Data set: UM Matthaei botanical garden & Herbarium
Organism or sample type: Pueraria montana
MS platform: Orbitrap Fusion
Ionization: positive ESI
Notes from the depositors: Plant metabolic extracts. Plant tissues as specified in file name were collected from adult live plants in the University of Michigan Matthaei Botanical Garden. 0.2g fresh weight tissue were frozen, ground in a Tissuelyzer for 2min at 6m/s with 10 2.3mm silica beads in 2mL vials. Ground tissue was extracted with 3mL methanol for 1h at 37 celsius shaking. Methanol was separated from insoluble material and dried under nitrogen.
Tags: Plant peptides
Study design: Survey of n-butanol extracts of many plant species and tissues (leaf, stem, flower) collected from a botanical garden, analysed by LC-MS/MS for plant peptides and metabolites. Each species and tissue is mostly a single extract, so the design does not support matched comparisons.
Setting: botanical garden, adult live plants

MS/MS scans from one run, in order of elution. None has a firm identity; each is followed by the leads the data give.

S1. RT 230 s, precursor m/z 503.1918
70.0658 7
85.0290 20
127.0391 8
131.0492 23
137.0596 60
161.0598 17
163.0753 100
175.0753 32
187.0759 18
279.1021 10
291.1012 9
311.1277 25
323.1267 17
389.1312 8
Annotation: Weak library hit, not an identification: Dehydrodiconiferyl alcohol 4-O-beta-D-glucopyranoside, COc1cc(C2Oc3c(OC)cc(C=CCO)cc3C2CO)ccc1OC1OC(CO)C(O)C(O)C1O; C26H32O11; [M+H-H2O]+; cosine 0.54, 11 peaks. No formula scored well. Small ions: 127.0391 C6H7O3+, 85.0290 C4H5O2+, 70.0658 C4H8N+.

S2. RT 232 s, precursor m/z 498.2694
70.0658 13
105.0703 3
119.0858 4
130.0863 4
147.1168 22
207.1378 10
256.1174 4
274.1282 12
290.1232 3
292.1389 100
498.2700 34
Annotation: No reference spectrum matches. Candidate ion formulas, none certain: C25H40NO9+ (100% of fragment height). Assuming C25H40NO9+: assigned ions: 292.1389 C12H22NO7+, 274.1282 C12H20NO6+, 256.1174 C12H18NO5+, 207.1378 C13H19O2+, 147.1168 C11H15+.

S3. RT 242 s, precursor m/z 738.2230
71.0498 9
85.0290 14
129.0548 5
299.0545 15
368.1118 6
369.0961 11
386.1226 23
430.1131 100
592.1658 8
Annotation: Ion C33H40NO18+, likely [M+H]+ of C33H39NO18; structure open. Class: Flavonoids.
Fragment ions: 592.1658 C27H30NO14+; 430.1131 C21H20NO9+; 386.1226 C20H20NO7+; 369.0961 C20H17O7+; 368.1118 C20H18NO6+; 299.0545 C16H11O6+; 129.0548 C6H9O3+; 85.0290 C4H5O2+; 71.0498 C4H7O+

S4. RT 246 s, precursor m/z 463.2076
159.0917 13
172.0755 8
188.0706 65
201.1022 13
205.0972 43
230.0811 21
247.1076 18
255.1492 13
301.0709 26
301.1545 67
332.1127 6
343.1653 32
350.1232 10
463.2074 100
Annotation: Ion C23H31N2O8+, likely [M+H]+ of C23H30N2O8; structure open.
Fragment ions: 463.2074 C23H31N2O8+ (precursor); 350.1232 C17H20NO7+; 343.1653 C19H23N2O4+; 332.1127 C17H18NO6+; 301.1545 C17H21N2O3+; 301.0709 C16H13O6+; 255.1492 C16H19N2O+; 247.1076 C13H15N2O3+; 230.0811 C13H12NO3+; 205.0972 C11H13N2O2+; 201.1022 C12H13N2O+; 188.0706 C11H10NO2+; 172.0755 C11H10NO+; 159.0917 C10H11N2+

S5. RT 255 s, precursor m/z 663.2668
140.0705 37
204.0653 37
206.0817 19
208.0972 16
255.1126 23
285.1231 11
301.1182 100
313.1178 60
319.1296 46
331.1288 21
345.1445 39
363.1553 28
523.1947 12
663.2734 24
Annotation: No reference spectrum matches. No formula scored well. Small ions: 140.0705 C7H10NO2+.

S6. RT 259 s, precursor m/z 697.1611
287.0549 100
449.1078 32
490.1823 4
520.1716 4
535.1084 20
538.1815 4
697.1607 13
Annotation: Ion C30H33O19+, likely [M+H]+ of C30H32O19; structure open.
Fragment ions: 697.1607 C30H33O19+ (precursor); 535.1084 C24H23O14+; 449.1078 C21H21O11+; 287.0549 C15H11O6+

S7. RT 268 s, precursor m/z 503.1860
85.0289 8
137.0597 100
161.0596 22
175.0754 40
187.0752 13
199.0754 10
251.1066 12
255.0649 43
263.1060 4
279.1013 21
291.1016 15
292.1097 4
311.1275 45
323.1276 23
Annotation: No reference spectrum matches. Candidate ion formulas, none certain: C21H31N2O12+ (100% of fragment height); C33H27O5+ (100% of fragment height). Small ions: 85.0289 C4H5O2+.

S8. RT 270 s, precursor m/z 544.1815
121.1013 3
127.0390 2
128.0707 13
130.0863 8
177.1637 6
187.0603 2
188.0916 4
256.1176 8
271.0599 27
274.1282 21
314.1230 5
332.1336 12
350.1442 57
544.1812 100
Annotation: Best ion formula, uncertain: C27H30NO11+.
Fragment ions: 544.1812 C27H30NO11+ (precursor); 332.1336 C14H22NO8+; 314.1230 C14H20NO7+; 274.1282 C12H20NO6+; 271.0599 C15H11O5+; 256.1176 C12H18NO5+; 188.0916 C8H14NO4+; 187.0603 C8H11O5+; 177.1637 C13H21+; 130.0863 C6H12NO2+; 128.0707 C6H10NO2+; 121.1013 C9H13+

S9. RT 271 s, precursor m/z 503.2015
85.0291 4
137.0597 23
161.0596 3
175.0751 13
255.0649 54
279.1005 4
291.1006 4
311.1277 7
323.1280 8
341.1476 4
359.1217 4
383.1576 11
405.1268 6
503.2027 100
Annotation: Ion C23H32N2NaO9+, likely [M+Na]+ of C23H32N2O9; structure open. Another ion of the same compound would help confirm this.
Fragment ions: 503.2027 C23H32N2NaO9+ (precursor); 405.1268 C17H22N2NaO8+; 383.1576 C19H24N2NaO5+; 359.1217 C16H20N2NaO6+; 341.1476 C17H22N2NaO4+; 323.1280 C20H19O4+; 311.1277 C19H19O4+; 291.1006 C17H16NaO3+; 279.1005 C16H16NaO3+; 255.0649 C15H11O4+; 175.0751 C11H11O2+; 161.0596 C10H9O2+; 137.0597 C8H9O2+; 85.0291 C4H5O2+

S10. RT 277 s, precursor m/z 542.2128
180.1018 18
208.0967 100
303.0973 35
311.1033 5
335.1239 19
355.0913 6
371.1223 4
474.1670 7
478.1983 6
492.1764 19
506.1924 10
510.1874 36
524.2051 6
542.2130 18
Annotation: Ion C27H32N3O9+, likely [M+H]+ of C27H31N3O9; structure open. A better scan would help confirm this.
Fragment ions: 542.2130 C27H32N3O9+ (precursor); 524.2051 C27H30N3O8+; 510.1874 C26H28N3O8+; 506.1924 C27H28N3O7+; 492.1764 C26H26N3O7+; 478.1983 C26H28N3O6+; 474.1670 C26H24N3O6+; 355.0913 C18H15N2O6+; 335.1239 C16H19N2O6+; 311.1033 C17H15N2O4+; 303.0973 C15H15N2O5+; 208.0967 C11H14NO3+; 180.1018 C10H14NO2+

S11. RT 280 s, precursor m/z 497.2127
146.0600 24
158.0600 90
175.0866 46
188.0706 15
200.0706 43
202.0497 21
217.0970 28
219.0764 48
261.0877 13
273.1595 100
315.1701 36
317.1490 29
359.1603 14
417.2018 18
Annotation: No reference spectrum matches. Candidate ion formulas, none certain: C23H33N2O10+ (100% of fragment height). The first would be C23H32N2O10 as [M+H]+. Assuming C23H33N2O10+: fragments: 417.2018 C22H29N2O6+, 359.1603 C19H23N2O5+, 317.1490 C17H21N2O4+, 315.1701 C18H23N2O3+, 273.1595 C16H21N2O2+, 261.0877 C13H13N2O4+, 219.0764 C11H11N2O3+, 217.0970 C12H13N2O2+, 202.0497 C11H8NO3+, 200.0706 C12H10NO2+, 188.0706 C11H10NO2+, 175.0866 C10H11N2O+, 158.0600 C10H8NO+, 146.0600 C9H8NO+. Losses from the precursor: C6H12O6 to 317.1490.

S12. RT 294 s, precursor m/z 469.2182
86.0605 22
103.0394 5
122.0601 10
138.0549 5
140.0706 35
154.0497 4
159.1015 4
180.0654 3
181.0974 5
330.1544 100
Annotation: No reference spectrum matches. Candidate ion formulas, none certain: C22H33N2O9+ (100% of fragment height). The first would be C22H32N2O9 as [M+H]+. Assuming C22H33N2O9+: fragment formulas: 330.1544 C15H24NO7+, 181.0974 C9H13N2O2+, 159.1015 C8H15O3+, 154.0497 C7H8NO3+, 140.0706 C7H10NO2+, 138.0549 C7H8NO2+, 122.0601 C7H8NO+, 103.0394 C4H7O3+, 86.0605 C4H8NO+.

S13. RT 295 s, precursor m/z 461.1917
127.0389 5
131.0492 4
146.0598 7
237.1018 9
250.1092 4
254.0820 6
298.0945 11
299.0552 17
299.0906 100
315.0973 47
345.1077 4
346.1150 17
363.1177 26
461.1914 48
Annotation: Best ion formula, uncertain: C23H29N2O8+. A better scan would help confirm this.
Fragment ions: 461.1914 C23H29N2O8+ (precursor); 363.1177 C17H19N2O7+; 346.1150 C17H18N2O6+•; 315.0973 C16H15N2O5+; 299.0906 C17H15O5+; 299.0552 C16H11O6+; 298.0945 C16H14N2O4+•; 254.0820 C15H12NO3+; 237.1018 C15H13N2O+; 146.0598 C9H8NO+; 127.0389 C6H7O3+

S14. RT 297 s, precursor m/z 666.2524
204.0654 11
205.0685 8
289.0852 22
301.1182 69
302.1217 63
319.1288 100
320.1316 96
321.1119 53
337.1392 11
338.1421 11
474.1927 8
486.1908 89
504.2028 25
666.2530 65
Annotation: Best ion formula, uncertain: C35H40NO12+. A better scan would help confirm this.

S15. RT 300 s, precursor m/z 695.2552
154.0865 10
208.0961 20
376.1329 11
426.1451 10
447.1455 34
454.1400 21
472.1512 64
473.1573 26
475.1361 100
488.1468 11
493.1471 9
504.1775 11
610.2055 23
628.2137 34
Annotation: Composition C33H43O16+; not identified further. A better scan would help confirm this. Much of the strong signal is not assigned to this ion.

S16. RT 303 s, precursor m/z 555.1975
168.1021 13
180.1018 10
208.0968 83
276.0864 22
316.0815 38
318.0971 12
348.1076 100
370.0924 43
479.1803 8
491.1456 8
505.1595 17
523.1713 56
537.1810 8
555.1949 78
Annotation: Best ion formula, uncertain: C28H31N2O10+. Another ion of the same compound would help confirm this.
Fragment ions: 555.1949 C28H31N2O10+ (precursor); 523.1713 C27H27N2O9+; 505.1595 C27H25N2O8+; 491.1456 C26H23N2O8+; 479.1803 C26H27N2O7+; 370.0924 C19H16NO7+; 348.1076 C17H18NO7+; 318.0971 C16H16NO6+; 316.0815 C16H14NO6+; 276.0864 C14H14NO5+; 208.0968 C11H14NO3+; 180.1018 C10H14NO2+; 168.1021 C9H14NO2+

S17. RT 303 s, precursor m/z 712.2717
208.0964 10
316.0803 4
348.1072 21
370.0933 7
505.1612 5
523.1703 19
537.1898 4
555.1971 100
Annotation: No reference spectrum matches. Candidate ion formulas, none certain: C35H42N3O13+ (84% of fragment height).

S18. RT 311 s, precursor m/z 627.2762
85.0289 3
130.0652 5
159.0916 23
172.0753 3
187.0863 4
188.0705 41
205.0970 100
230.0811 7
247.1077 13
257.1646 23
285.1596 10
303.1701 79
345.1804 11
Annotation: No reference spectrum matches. Candidate ion formulas, none certain: C29H43N2O13+ (100% of fragment height). Losses from the precursor: C12H20O10 to 303.1701. Small ions: 159.0916 C10H11N2+, 130.0652 C9H8N+.

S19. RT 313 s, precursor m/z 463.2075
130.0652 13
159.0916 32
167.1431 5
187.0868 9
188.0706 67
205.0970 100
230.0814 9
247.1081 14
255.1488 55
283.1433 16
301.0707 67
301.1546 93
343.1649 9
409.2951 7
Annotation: Ion C23H31N2O8+, likely [M+H]+ of C23H30N2O8; structure open.
Fragment ions: 343.1649 C19H23N2O4+; 301.1546 C17H21N2O3+; 301.0707 C16H13O6+; 283.1433 C17H19N2O2+; 255.1488 C16H19N2O+; 247.1081 C13H15N2O3+; 230.0814 C13H12NO3+; 205.0970 C11H13N2O2+; 188.0706 C11H10NO2+; 187.0868 C11H11N2O+; 167.1431 C11H19O+; 159.0916 C10H11N2+; 130.0652 C9H8N+

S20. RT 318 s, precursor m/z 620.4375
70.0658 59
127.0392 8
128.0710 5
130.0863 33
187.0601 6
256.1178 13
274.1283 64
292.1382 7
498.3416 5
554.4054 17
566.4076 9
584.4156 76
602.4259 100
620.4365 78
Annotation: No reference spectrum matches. Candidate ion formulas, none certain: C32H62NO10+ (100% of fragment height). The first would be C32H61NO10 as [M+H]+. Assuming C32H62NO10+: main product ions: 602.4259 C32H60NO9+, 584.4156 C32H58NO8+, 566.4076 C32H56NO7+, 554.4054 C31H56NO7+, 292.1382 C12H22NO7+, 274.1283 C12H20NO6+, 256.1178 C12H18NO5+, 187.0601 C8H11O5+, 130.0863 C6H12NO2+, 128.0710 C6H10NO2+, 127.0392 C6H7O3+, 70.0658 C4H8N+. Losses from the precursor: H2O to 602.4259, 2 H2O to 584.4156.

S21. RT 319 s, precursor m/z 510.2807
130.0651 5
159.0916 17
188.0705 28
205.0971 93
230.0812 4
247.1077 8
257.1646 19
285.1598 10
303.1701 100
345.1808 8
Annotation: Best ion formula, uncertain: C25H40N3O8+.
Fragment ions: 345.1808 C19H25N2O4+; 303.1701 C17H23N2O3+; 285.1598 C17H21N2O2+; 257.1646 C16H21N2O+; 247.1077 C13H15N2O3+; 205.0971 C11H13N2O2+; 188.0705 C11H10NO2+; 159.0916 C10H11N2+; 130.0651 C9H8N+

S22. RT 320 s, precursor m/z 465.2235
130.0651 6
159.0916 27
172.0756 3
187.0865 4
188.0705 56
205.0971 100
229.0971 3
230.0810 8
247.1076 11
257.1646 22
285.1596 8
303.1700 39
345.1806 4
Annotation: Tentatively CCCCCC(=O)NC(Cc1cn(C2OC(CO)C(O)C(O)C2O)c2ccccc12)C(=O)O or a related isomer (C23H32N2O8, [M+H]+).
Fragment ions: 345.1806 C19H25N2O4+; 303.1700 C17H23N2O3+; 285.1596 C17H21N2O2+; 257.1646 C16H21N2O+; 247.1076 C13H15N2O3+; 230.0810 C13H12NO3+; 205.0971 C11H13N2O2+; 188.0705 C11H10NO2+; 187.0865 C11H11N2O+; 159.0916 C10H11N2+; 130.0651 C9H8N+
Structure candidates for C23H32N2O8 [M+H]+, most likely first: CCCCCC(=O)NC(Cc1cn(C2OC(CO)C(O)C(O)C2O)c2ccccc12)C(=O)O: 0.18; something else: 0.82

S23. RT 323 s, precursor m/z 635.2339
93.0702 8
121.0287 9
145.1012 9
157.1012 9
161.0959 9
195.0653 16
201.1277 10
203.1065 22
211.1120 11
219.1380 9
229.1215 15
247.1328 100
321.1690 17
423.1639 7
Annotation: Best ion formula, uncertain: C31H39O14+.
Fragment ions: 423.1639 C21H27O9+; 321.1690 C18H25O5+; 247.1328 C15H19O3+; 229.1215 C15H17O2+; 219.1380 C14H19O2+; 211.1120 C15H15O+; 203.1065 C13H15O2+; 201.1277 C14H17O+; 195.0653 C10H11O4+; 161.0959 C11H13O+; 157.1012 C12H13+; 145.1012 C11H13+; 121.0287 C7H5O2+; 93.0702 C7H9+

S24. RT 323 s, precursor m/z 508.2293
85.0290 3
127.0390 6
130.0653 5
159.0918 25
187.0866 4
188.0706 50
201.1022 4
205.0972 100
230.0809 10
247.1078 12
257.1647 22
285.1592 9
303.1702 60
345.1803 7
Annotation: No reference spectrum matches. Candidate ion formulas, none certain: C24H34N3O9+ (100% of fragment height). Small ions: 159.0918 C10H11N2+, 130.0653 C9H8N+, 127.0390 C6H7O3+.

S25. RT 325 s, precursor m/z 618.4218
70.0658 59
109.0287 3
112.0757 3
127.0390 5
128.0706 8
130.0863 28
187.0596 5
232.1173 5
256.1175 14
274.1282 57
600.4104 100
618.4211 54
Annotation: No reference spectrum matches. Candidate ion formulas, none certain: C32H60NO10+ (97% of fragment height). The first would be C32H59NO10 as [M+H]+. Assuming C32H60NO10+: assigned ions: 600.4104 C32H58NO9+, 274.1282 C12H20NO6+, 256.1175 C12H18NO5+, 232.1173 C10H18NO5+, 187.0596 C8H11O5+, 130.0863 C6H12NO2+, 128.0706 C6H10NO2+, 127.0390 C6H7O3+, 70.0658 C4H8N+. Losses from the precursor: H2O to 600.4104.

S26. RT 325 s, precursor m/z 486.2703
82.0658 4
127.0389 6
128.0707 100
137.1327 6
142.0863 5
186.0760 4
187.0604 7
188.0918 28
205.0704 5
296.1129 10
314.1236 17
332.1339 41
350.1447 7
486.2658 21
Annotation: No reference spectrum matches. Candidate ion formulas, none certain: C24H40NO9+ (100% of fragment height). Assuming C24H40NO9+: fragment formulas: 350.1447 C14H24NO9+, 332.1339 C14H22NO8+, 314.1236 C14H20NO7+, 296.1129 C14H18NO6+, 205.0704 C8H13O6+, 188.0918 C8H14NO4+, 187.0604 C8H11O5+, 186.0760 C8H12NO4+, 137.1327 C10H17+, 127.0389 C6H7O3+.

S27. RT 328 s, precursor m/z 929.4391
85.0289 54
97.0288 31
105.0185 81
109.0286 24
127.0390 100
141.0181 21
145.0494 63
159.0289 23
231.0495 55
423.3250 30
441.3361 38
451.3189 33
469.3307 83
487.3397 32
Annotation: Ion C46H65N4O16+, likely [2M+H]+ of C23H32N2O8; structure open. Another ion of the same compound would help confirm this.
Fragment ions: 441.3361 C29H45O3+; 423.3250 C29H43O2+; 231.0495 C9H11O7+; 159.0289 C6H7O5+; 145.0494 C6H9O4+; 141.0181 C6H5O4+; 127.0390 C6H7O3+; 109.0286 C6H5O2+; 105.0185 C3H5O4+; 97.0288 C5H5O2+; 85.0289 C4H5O2+

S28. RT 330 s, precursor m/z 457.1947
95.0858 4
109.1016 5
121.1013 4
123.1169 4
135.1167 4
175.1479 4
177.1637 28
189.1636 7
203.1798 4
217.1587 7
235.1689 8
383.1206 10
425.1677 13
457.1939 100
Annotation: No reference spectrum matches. Candidate ion formulas, none certain: C28H29N2O2S+ (100% of fragment height). Losses from the precursor: CH4O to 425.1677. Small ions: 135.1167 C10H15+, 123.1169 C9H15+, 121.1013 C9H13+, 109.1016 C8H13+, 95.0858 C7H11+.

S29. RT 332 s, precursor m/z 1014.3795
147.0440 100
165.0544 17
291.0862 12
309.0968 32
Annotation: Best ion formula, uncertain: C46H64NO24+. A better scan would help confirm this.
Fragment ions: 309.0968 C15H17O7+; 291.0862 C15H15O6+; 165.0544 C9H9O3+; 147.0440 C9H7O2+
